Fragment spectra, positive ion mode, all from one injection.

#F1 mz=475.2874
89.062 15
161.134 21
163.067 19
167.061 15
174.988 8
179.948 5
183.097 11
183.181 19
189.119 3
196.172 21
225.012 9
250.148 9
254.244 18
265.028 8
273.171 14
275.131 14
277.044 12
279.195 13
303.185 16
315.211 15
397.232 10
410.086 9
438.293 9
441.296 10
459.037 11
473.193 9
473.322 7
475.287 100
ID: Composition C22H44NaO9+; not identified further. This ion alone may not settle the call. RT = 5.0 min

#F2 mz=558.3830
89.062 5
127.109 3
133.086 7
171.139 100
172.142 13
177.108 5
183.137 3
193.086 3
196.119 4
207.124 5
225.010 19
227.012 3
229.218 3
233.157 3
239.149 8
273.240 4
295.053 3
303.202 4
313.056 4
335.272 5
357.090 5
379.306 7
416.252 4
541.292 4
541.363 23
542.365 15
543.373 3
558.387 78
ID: [M+NH4]+ of C26H52O11; best candidate, uncertain: CCCCCCCC(=O)OCCOCCOCCOCCOCCOCCOCCOCCOCCO. A better scan would help confirm this. RT = 5.0 min.
Chance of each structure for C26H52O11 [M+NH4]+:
  CCCCCCCC(=O)OCCOCCOCCOCCOCCOCCOCCOCCOCCO 0.70
  CCCCC(CC)C(=O)OCCOCCOCCOCCOCCOCCOCCOCCOCCO 0.05
  not listed 0.25
Peak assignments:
  m/z 558.387 C26H56NO11+ precursor
  m/z 379.306 C20H43O6+ (C6H13NO5 lost)
  m/z 239.149 C10H23O6+
  m/z 207.124 C9H19O5+
  m/z 171.139 C10H19O2+
  m/z 133.086 C6H13O3+

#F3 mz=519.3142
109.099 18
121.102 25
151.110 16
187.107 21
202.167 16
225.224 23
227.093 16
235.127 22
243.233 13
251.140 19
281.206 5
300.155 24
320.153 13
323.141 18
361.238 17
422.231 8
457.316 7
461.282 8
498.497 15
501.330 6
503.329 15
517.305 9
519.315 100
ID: Composition C24H48NaO10+; not identified further. This ion alone may not settle the call. RT = 5.0 min

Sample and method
Source: Homo sapiens
Acquired on: maXis
Preparation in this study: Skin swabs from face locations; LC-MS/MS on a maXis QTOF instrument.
Material: facial skin swab
Time: day 14, 84 hours after use
Treatment: Colgate facial cleanser
Dataset: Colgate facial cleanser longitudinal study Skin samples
